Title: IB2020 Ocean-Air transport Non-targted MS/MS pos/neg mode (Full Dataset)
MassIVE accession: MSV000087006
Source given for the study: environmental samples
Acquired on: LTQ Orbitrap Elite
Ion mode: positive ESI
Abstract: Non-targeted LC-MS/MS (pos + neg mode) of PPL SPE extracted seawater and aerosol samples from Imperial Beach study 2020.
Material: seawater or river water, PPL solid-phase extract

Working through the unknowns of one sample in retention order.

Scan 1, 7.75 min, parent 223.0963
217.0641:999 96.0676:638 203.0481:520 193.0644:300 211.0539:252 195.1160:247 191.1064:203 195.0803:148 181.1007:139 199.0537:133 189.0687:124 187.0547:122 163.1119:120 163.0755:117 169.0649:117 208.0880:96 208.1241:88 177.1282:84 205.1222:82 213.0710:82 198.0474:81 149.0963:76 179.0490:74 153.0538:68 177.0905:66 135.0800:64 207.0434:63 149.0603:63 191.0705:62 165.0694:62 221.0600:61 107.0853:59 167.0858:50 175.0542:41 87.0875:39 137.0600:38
Ion formula C12H15O4+; adduct and structure open. A better scan would help confirm this.

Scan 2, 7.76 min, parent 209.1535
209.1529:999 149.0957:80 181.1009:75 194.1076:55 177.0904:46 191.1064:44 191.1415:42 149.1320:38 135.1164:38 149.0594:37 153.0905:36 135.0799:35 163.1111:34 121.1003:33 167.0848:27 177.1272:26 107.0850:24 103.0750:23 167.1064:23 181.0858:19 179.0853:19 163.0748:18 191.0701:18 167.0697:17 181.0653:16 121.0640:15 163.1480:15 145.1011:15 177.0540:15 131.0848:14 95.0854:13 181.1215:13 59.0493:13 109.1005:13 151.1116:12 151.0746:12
Likely formula C13H20O2 ([M+H]+, ion C13H21O2+). Confidence 0.81.
Peak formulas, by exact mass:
- 59.0493 C3H7O+ loss of C10H14O
- 95.0854 C7H11+ loss of C6H10O2
- 103.0750 C5H11O2+ loss of C8H10
- 107.0850 C8H11+ loss of C5H10O2
- 109.1005 C8H13+ loss of C5H8O2
- 121.0640 C8H9O+ loss of C5H12O
- 121.1003 C9H13+ loss of C4H8O2
- 131.0848 C10H11+ loss of C3H10O2
- 135.0799 C9H11O+ loss of C4H10O
- 135.1164 C10H15+ loss of C3H6O2
- 145.1011 C11H13+ loss of C2H8O2
- 149.0957 C10H13O+ loss of C3H8O
- 149.1320 C11H17+ loss of C2H4O2
- 151.0746 C9H11O2+ loss of C4H10
- 151.1116 C10H15O+ loss of C3H6O
- 153.0905 C9H13O2+ loss of C4H8
- 163.1111 C11H15O+ loss of C2H6O
- 163.1480 C12H19+ loss of CH2O2
- 167.1064 C10H15O2+ loss of C3H6
- 177.1272 C12H17O+ loss of CH4O
- 181.1215 C11H17O2+ loss of C2H4
- 191.1415 C13H19O+ loss of H2O
- 209.1529 C13H21O2+ precursor

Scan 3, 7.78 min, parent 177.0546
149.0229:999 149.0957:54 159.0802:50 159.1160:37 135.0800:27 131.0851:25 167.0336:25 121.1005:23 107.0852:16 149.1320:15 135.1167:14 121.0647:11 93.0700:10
Tentative composition C10H9O3+. Confidence 0.57.
Peak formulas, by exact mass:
- 149.0229 C8H5O3+ loss of C2H4
Ranked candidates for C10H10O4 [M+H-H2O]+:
- 23% Monoethyl phthalate, CCOC(=O)c1ccccc1C(=O)O
- 77% something else

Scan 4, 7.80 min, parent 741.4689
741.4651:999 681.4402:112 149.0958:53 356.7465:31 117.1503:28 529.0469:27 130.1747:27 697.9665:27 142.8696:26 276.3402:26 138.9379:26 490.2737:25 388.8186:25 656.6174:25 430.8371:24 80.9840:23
Tentative composition C45H66NaO7+. A better scan would help confirm this.

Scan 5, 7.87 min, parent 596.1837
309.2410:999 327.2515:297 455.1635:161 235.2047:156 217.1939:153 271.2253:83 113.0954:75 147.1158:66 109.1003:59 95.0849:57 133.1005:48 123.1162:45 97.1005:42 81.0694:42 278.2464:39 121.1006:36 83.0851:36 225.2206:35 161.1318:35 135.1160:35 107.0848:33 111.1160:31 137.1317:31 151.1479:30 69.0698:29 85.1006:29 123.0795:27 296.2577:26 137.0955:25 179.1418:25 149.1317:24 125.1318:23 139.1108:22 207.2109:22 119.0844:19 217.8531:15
Precursor loses C2H8NO4P to 455.1635. Fragments with one fitting formula: 147.1158 C11H15+, 113.0954 C7H13O+, 109.1003 C8H13+, 95.0849 C7H11+.

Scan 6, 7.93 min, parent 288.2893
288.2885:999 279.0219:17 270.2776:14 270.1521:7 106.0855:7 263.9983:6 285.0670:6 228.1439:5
Ion formula C17H38NO2+; adduct and structure open.

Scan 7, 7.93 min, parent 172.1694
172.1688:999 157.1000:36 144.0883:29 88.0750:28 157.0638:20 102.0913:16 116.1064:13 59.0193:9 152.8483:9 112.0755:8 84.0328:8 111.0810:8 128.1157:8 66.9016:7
Ion formula C10H22NO+; adduct and structure open. A better scan would help confirm this.

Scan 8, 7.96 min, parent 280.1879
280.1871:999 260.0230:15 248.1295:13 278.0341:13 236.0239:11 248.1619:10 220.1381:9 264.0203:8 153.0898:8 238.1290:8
Ion formula C14H27NNaO3+; adduct and structure open. This ion alone may not settle the call.

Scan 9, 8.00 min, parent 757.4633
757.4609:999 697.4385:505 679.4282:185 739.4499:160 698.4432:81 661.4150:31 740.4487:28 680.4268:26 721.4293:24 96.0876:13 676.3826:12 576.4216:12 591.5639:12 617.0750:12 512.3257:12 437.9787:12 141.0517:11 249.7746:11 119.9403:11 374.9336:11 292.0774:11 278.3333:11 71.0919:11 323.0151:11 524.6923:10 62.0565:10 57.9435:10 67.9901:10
Tentative composition C42H65N2O10+. A better scan would help confirm this. Confidence 0.86.
Peak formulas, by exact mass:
- 679.4282 C40H59N2O7+ loss of C2H6O3
- 697.4385 C40H61N2O8+ loss of C2H4O2
- 739.4499 C42H63N2O9+ loss of H2O
- 757.4609 C42H65N2O10+ precursor

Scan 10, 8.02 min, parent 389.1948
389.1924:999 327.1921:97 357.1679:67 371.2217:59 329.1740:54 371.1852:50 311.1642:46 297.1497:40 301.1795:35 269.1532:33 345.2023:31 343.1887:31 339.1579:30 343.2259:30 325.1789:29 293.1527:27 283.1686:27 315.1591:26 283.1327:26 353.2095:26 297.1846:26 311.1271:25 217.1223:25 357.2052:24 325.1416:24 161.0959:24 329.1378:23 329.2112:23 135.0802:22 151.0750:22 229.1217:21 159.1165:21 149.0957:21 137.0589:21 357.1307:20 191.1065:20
Tentative composition C22H29O6+. Confidence 0.87.
Peak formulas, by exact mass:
- 135.0802 C9H11O+
- 137.0589 C8H9O2+
- 149.0957 C10H13O+
- 151.0750 C9H11O2+
- 159.1165 C12H15+
- 161.0959 C11H13O+
- 191.1065 C12H15O2+ loss of C10H14O4
- 229.1217 C15H17O2+ loss of C7H12O4
- 269.1532 C18H21O2+ loss of C4H8O4
- 283.1686 C19H23O2+ loss of C3H6O4
- 293.1527 C20H21O2+ loss of C2H8O4
- 311.1271 C19H19O4+ loss of C3H10O2
- 325.1416 C20H21O4+ loss of C2H8O2
- 325.1789 C21H25O3+ loss of CH2O2 + H2O
- 329.1378 C19H21O5+ loss of C3H8O
- 329.1740 C20H25O4+ loss of C2H4O2
- 339.1579 C21H23O4+ loss of CH6O2
- 343.1887 C21H27O4+ loss of CH2O2
- 357.1679 C21H25O5+ loss of CH4O
- 389.1924 C22H29O6+ precursor
Ranked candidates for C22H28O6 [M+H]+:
- 10% Quassin, COC1=CC(C)C2CC3OC(=O)CC4C(C)=C(OC)C(=O)C(C2(C)C1=O)C34C
- 90% something else

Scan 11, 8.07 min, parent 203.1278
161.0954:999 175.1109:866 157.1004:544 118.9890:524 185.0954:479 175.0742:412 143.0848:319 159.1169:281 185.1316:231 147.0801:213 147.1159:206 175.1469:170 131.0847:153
Ion formula C10H19O4+; adduct and structure open. Possibly formed in the source.

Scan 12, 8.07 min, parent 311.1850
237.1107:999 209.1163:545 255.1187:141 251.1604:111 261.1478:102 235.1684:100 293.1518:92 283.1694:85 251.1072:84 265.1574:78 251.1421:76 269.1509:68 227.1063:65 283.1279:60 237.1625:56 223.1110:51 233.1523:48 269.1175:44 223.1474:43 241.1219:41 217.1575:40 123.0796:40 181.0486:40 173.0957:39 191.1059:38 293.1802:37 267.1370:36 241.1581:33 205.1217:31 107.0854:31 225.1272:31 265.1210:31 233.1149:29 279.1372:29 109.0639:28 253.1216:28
Tentative composition C17H27O5+. A better scan would help confirm this. Confidence 0.81.
Peak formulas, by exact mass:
- 209.1163 C12H17O3+ loss of C5H10O2
- 217.1575 C15H21O+ loss of C2H6O4
- 223.1110 C16H15O+ loss of CH12O4
- 227.1063 C15H15O2+ loss of C2H12O3
- 233.1523 C15H21O2+ loss of C2H6O3
- 235.1684 C15H23O2+ loss of C2H4O3
- 237.1107 C13H17O4+ loss of C4H10O
- 241.1219 C16H17O2+ loss of CH10O3
- 261.1478 C16H21O3+ loss of CH6O2

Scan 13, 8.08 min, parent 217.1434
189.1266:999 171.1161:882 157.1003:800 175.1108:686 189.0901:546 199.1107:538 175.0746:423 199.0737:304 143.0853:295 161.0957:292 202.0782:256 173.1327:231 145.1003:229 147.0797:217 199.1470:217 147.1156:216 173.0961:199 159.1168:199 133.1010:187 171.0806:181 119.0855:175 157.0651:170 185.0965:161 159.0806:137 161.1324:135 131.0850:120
Ion formula C11H21O4+; adduct and structure open. A better scan would help confirm this.

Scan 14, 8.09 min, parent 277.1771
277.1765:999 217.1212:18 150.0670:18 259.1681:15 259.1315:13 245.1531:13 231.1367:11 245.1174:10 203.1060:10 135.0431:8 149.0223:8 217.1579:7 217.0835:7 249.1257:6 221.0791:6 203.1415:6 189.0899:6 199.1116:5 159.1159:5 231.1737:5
Ion formula C15H26NaO3+; adduct and structure open. This ion alone may not settle the call.

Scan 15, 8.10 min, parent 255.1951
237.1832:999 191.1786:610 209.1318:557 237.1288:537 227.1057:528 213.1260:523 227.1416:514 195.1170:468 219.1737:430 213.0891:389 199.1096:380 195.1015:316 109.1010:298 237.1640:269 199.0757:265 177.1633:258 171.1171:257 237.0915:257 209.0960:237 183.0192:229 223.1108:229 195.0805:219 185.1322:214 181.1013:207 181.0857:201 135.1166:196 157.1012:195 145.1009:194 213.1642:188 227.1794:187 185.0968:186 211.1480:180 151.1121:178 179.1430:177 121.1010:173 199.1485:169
Ion formula C15H27O3+; adduct and structure open. A better scan would help confirm this.

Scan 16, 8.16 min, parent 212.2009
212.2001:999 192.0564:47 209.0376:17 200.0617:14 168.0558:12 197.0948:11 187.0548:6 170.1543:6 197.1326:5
Tentative composition C13H26NO+. A better scan would help confirm this.
